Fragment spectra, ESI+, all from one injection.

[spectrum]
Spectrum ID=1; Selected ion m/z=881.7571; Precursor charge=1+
93.0701   416 C7H9+, 95.0858   1000 C7H11+, 97.1014   402 C7H13+,
105.0701   209 C8H9+, 107.0858   364 C8H11+, 109.1014   622 C8H13+,
111.1170   175 C8H15+, 119.0857   340 C9H11+, 121.1014   666 C9H13+,
123.1169   314 C9H15+, 133.1014   260 C10H13+, 135.1170   562 C10H15+,
137.1327   141 C10H17+, 145.1013   186 C11H13+, 147.1170   178 C11H15+,
149.1326   341 C11H17+, 159.1170   155 C12H15+, 161.1325   150 C12H17+,
163.1482   182 C12H19+, 175.1483   149 C13H19+, 339.2899   287 C21H39O3+,
525.4662   255 C36H61O2+, 526.4704   381, 543.4782   273 C36H63O3+,
544.4807   406, 599.5039   284 C39H67O4+, 600.5076   532,
881.7568   154 precursor
ID: Likely formula C57H100O6 ([M+H]+, ion C57H101O6+). A better scan would help confirm this. tR 3930 s.

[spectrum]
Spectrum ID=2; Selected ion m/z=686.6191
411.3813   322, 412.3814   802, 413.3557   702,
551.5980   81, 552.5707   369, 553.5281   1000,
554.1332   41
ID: Tentative composition C41H82NO6+. The selected precursor is its M+2 isotope peak. tR 3935 s.

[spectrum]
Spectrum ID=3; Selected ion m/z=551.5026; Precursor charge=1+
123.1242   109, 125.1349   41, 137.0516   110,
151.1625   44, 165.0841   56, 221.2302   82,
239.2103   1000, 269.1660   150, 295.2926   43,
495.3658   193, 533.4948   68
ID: Composition C35H67O4+; not identified further. A better scan would help confirm this. tR 3936 s.

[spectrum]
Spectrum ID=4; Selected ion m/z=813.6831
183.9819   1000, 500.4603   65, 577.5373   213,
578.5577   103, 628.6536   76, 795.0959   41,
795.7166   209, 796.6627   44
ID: Tentative composition C47H94N2O6P+. A better scan would help confirm this. Some main peaks are unassigned, so the spectrum may be mixed. tR 3939 s.

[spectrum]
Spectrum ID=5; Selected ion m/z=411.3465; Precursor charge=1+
95.0834   147, 97.0791   77, 99.0784   323,
109.0428   169, 111.1095   49, 123.1059   130,
125.1123   53, 137.0741   106, 151.1878   45,
216.9907   97, 221.2043   87, 239.2000   1000 C15H27O2+,
393.3341   48
ID: Composition C25H47O4+; not identified further. A better scan would help confirm this. tR 3939 s.

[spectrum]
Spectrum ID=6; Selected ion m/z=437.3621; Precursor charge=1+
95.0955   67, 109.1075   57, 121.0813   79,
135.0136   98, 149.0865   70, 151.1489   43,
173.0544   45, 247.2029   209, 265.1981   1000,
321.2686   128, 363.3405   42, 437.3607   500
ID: Composition C27H49O4+; not identified further. A better scan would help confirm this. Some main peaks are unassigned, so the spectrum may be mixed. tR 3941 s.

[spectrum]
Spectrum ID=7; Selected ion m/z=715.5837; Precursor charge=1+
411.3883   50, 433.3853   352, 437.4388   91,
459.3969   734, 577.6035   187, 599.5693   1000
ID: Composition C43H80NaO6+; not identified further. A better scan would help confirm this. tR 3941 s.

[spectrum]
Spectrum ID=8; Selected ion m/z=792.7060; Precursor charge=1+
183.9953   341, 185.0776   76, 493.3622   40,
536.5990   71, 549.6342   95 C39H81+, 606.5034   41,
607.6799   172, 651.5914   1000 C41H79O5+, 730.0054   45,
749.7002   51 C48H93O5+ (HNCO lost), 774.0935   100, 775.0612   214,
775.8782   45, 792.7052   356 precursor
ID: Tentative composition C49H94NO6+. tR 3942 s.

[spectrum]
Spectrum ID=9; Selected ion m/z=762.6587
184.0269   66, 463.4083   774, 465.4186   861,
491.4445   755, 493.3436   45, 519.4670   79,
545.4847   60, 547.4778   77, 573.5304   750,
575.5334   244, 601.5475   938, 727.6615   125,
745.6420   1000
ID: Composition C47H88NO6+; not identified further. A better scan would help confirm this. tR 3957 s.

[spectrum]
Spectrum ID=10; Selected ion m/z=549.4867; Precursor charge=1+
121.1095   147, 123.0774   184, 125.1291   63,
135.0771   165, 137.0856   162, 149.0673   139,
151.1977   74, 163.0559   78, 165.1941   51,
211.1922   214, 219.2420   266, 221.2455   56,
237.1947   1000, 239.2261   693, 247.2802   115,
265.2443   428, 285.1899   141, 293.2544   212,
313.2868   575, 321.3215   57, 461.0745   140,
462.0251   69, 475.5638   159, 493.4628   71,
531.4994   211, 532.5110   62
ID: Composition C35H65O4+; not identified further. A better scan would help confirm this. tR 3963 s.

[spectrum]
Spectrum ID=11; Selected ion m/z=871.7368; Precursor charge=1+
95.0857   11 C7H11+, 96.8596   55, 109.1014   11 C8H13+,
135.1173   9 C10H15+, 184.0733   11, 277.2167   22 C18H29O2+,
295.2248   41 C16H32NaO3+, 311.2581   8 C19H35O3+, 313.2743   11 C19H37O3+,
321.2405   26 C18H34NaO3+, 323.2558   22 C18H36NaO3+, 339.2899   11 C21H39O3+,
549.4888   13, 551.5020   8, 571.4702   14 C35H64NaO4+,
573.4839   9 C35H66NaO4+, 575.5027   10, 577.5184   29,
588.4694   9, 589.4804   61, 593.5133   10,
599.5007   29 C37H68NaO4+, 614.4819   17, 615.4955   172 C37H68NaO5+,
616.5017   10, 617.5115   23, 643.5263   12 C39H72NaO5+,
871.7366   1000 precursor
ID: Tentative composition C53H100NaO7+. tR 3966 s.

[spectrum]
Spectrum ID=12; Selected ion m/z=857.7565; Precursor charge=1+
91.0544   83 C7H7+, 93.0701   202 C7H9+, 95.0858   1000 C7H11+,
97.1014   297 C7H13+, 105.0700   85 C8H9+, 107.0858   179 C8H11+,
109.1014   659 C8H13+, 111.1170   134 C8H15+, 119.0857   122 C9H11+,
121.1014   354 C9H13+, 123.1170   325 C9H15+, 133.1013   150 C10H13+,
135.1171   317 C10H15+, 137.1327   165 C10H17+, 145.1014   74 C11H13+,
147.1171   103 C11H15+, 149.1327   162 C11H17+, 151.1483   91 C11H19+,
161.1324   88 C12H17+, 163.1483   104 C12H19+, 165.1639   74 C12H21+,
175.1484   80 C13H19+, 177.1640   64 C13H21+, 313.2737   167 C19H37O3+,
527.4819   225 C36H63O2+, 545.4933   204 C36H65O3+, 601.5189   88 C39H69O4+,
857.7559   77 precursor
ID: Likely formula C55H100O6 ([M+H]+, ion C55H101O6+). tR 3968 s.

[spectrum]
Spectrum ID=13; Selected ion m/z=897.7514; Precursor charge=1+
321.2711   59, 577.6846   73, 578.6984   71,
579.6136   53, 597.6530   87, 599.5781   100 C41H75O2+,
601.5661   42, 603.6188   77, 613.5948   71 C42H77O2+,
614.6030   69, 615.5914   1000 C38H79O5+, 616.5536   60,
617.5870   70, 625.6017   53, 640.6118   55,
641.5748   384 C39H77O6+, 642.5873   48, 643.5637   84,
879.8024   56
ID: Tentative composition C55H102NaO7+. tR 3971 s.

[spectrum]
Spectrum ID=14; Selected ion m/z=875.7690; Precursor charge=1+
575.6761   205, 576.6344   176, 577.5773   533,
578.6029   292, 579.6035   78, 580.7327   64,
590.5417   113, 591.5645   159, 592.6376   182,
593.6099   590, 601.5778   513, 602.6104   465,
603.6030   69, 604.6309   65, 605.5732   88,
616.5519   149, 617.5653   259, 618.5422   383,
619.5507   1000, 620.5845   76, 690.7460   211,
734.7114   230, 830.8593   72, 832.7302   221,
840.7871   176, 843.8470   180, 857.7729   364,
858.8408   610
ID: Tentative composition C55H103O7+. This ion alone may not settle the call. tR 3972 s.

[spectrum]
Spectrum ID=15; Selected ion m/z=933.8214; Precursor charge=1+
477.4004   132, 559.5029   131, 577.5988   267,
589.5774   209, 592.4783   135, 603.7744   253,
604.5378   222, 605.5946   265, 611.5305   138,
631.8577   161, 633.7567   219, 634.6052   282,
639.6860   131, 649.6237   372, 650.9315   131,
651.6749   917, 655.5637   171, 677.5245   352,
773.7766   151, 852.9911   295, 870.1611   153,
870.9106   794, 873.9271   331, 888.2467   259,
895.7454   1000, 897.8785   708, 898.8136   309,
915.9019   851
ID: Tentative composition C57H109N2O7+. This ion alone may not settle the call. tR 3984 s.

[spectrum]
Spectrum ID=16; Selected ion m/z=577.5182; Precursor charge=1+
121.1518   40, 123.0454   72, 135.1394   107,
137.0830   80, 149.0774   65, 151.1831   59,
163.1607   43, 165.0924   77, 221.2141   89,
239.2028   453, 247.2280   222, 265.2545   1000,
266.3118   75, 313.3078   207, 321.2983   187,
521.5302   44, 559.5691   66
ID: Tentative composition C37H69O4+. tR 3987 s.

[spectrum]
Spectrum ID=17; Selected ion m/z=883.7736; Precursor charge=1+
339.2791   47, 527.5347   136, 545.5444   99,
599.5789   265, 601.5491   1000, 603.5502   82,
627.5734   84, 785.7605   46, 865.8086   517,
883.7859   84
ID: Tentative composition C57H103O6+. Some main peaks are unassigned, so the spectrum may be mixed. tR 3992 s.

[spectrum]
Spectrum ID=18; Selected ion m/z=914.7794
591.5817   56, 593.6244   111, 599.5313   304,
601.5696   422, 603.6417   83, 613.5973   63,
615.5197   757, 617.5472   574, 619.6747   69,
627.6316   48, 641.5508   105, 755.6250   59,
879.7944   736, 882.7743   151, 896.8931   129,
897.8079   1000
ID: Tentative composition C55H105NNaO7+. This ion alone may not settle the call. tR 3997 s.

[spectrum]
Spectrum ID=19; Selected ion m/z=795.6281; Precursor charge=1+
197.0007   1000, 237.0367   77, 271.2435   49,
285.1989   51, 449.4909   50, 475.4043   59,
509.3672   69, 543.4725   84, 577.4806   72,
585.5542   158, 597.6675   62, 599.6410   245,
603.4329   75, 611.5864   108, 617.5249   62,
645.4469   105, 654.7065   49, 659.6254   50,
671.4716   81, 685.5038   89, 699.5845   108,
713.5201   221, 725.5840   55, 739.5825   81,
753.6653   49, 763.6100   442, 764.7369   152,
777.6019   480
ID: Tentative composition C54H83O4+. Some main peaks are unassigned, so the spectrum may be mixed. tR 4010 s.

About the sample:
Species: Mus musculus
Mass spectrometer: LTQ Orbitrap Velos Pro
Time: 1 days
Method: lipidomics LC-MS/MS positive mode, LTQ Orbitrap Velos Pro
Material: lung
Dataset: Mouse lung lipidomics response to a wild type infectious clone of H7N9 Influenza virus and mutants
Keywords: omics, lipidomics, H7N9
Accession: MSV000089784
